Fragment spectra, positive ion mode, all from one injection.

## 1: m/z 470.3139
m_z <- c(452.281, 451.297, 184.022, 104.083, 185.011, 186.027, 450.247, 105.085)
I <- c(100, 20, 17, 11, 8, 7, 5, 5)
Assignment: Candidate ion formulas, none certain: C22H48NO7S+ (score 0.12, explains 68%). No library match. It comes off at 6.4 min.

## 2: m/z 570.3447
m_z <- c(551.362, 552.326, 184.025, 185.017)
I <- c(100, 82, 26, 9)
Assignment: Tentative composition C30H51NO7P+. The selected precursor is its M+2 isotope peak. It comes off at 6.7 min.

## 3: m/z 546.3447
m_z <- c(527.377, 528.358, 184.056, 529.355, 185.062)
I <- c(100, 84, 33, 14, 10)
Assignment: Tentative composition C28H51NO7P+. The selected precursor is its M+2 isotope peak. It comes off at 6.8 min.

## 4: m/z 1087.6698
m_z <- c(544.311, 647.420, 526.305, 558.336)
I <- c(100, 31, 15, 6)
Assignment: Composition C56H101N2O14P2+; not identified further. This scan alone may not settle the call. Much of the strong signal is not assigned to this ion. It comes off at 6.8 min.

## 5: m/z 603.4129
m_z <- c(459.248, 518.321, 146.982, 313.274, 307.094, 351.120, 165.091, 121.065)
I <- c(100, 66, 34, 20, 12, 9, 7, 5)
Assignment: Low-mass fragments fit 165.091 C10H13O2+, 121.065 C8H9O+. No formula scored well. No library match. It comes off at 7.2 min.

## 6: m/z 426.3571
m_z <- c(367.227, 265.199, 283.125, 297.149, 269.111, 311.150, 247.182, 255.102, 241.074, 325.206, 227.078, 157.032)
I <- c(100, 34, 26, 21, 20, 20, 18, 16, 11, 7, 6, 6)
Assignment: Composition C25H48NO4+; not identified further. This scan alone may not settle the call. Much of the strong signal is not assigned to this ion. It comes off at 7.5 min.

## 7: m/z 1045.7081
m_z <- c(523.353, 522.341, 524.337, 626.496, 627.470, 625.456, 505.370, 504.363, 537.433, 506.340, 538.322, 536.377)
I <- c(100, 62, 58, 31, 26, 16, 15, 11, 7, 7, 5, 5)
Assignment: Composition C52H105N2O14P2+; not identified further. The selected precursor is its M+2 isotope peak. It comes off at 7.9 min.

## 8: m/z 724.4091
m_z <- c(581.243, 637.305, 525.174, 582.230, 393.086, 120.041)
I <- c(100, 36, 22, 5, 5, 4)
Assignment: Candidate ion formulas, none certain: C38H64NO8P2+ (score 0.22, explains 52%). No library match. It comes off at 8.0 min.

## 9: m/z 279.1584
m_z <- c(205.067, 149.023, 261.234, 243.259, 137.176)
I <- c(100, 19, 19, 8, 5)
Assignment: Composition C16H23O4+; not identified further. This scan alone may not settle the call. Much of the strong signal is not assigned to this ion. It comes off at 8.2 min.

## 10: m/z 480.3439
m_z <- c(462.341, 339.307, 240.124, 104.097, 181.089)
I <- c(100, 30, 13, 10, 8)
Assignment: Tentative composition C24H51NO6P+. This scan alone may not settle the call. Much of the strong signal is not assigned to this ion. It comes off at 8.3 min.

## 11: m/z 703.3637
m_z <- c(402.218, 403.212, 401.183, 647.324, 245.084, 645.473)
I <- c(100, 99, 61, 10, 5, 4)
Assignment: Tentative composition C35H59O10P2+. The selected precursor is its M+2 isotope peak. It comes off at 8.7 min.

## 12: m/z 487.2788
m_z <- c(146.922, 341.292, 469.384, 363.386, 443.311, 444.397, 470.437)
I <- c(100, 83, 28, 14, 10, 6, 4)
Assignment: Tentative composition C23H45NaO7P+. This scan alone may not settle the call. Much of the strong signal is not assigned to this ion. It comes off at 8.9 min.

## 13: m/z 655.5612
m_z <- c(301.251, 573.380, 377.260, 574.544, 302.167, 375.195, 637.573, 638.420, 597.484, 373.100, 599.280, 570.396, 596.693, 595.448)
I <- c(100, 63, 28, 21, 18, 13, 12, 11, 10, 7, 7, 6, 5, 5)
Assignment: Tentative composition C38H75N2O6+. This scan alone may not settle the call. It comes off at 9.0 min.

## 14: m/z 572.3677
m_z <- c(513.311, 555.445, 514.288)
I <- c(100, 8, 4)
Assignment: Composition C28H56NNaO7P+; not identified further. This scan alone may not settle the call. Much of the strong signal is not assigned to this ion. It comes off at 9.4 min.

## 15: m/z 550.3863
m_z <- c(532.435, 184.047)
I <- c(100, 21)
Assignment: Tentative composition C28H57NO7P+. This scan alone may not settle the call. Much of the strong signal is not assigned to this ion. It comes off at 9.5 min.

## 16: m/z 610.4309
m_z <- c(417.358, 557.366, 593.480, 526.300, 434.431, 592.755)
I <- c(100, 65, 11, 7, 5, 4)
ann <- c("C24H49O5+", NA, NA, NA, NA, NA)
Assignment: C34H60NO8+; most likely C34H56O8 as [M+NH4]+. No structure assigned. Class: Prenol lipids. This scan alone may not settle the call. It comes off at 9.5 min.
Candidates for C34H56O8 [M+NH4]+, with the chance of each: Cc1c(OC2OC(C(=O)O)C(O)C(O)C2O)cc2c(c1C)OC(C)(CCCC(C)CCCC(C)CCCC(C)C)CC2 (in silico), p=16%; Cc1cc(OC2OC(C(=O)O)C(O)C(O)C2O)c(C)c2c1OC(C)(CCCC(C)CCCC(C)CCCC(C)C)CC2 (in silico), p=3%; not listed, p=81%

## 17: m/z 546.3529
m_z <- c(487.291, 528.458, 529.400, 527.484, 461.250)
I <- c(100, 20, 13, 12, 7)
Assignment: Composition C26H54NNaO7P+; not identified further. This scan alone may not settle the call. Much of the strong signal is not assigned to this ion. It comes off at 9.6 min.

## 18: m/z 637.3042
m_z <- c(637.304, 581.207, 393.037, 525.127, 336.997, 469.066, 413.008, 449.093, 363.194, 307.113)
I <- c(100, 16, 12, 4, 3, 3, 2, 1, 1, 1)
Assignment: Tentative composition C33H51O8P2+. This scan alone may not settle the call. It comes off at 9.7 min.

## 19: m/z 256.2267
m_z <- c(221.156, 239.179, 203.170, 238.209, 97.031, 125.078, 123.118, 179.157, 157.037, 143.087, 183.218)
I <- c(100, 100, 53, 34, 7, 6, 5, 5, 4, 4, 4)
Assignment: Tentative composition C15H30NO2+. Much of the strong signal is not assigned to this ion. It comes off at 9.8 min.

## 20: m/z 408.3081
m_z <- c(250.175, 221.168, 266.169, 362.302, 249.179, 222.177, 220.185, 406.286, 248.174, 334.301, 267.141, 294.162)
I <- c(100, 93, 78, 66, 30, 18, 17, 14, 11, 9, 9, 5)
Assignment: Tentative composition C22H43NNaO4+. This ion alone may not settle the call. Much of the strong signal is not assigned to this ion. It comes off at 9.9 min.

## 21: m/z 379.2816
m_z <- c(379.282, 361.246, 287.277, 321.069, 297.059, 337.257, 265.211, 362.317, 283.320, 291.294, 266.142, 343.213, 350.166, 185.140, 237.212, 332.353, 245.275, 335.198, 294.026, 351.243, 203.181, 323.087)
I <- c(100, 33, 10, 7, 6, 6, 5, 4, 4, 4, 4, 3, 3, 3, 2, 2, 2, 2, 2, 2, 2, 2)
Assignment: Composition C21H40NaO4+; not identified further. This ion alone may not settle the call. It comes off at 10.0 min.

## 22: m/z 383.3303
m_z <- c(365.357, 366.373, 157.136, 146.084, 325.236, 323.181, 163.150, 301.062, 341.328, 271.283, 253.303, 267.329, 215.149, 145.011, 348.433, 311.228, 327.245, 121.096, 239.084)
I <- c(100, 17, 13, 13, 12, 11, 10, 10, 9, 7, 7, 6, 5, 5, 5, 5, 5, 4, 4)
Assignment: Tentative composition C27H43O+. This scan alone may not settle the call. Much of the strong signal is not assigned to this ion. It comes off at 10.1 min.

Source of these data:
Mass spectrometer: LTQ Velos ETD
Study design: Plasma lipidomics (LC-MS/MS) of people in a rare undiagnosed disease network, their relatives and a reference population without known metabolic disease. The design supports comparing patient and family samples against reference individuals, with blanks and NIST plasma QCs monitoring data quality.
Method: LC-MS/MS lipidomics positive mode
Run type: pooled QC
Data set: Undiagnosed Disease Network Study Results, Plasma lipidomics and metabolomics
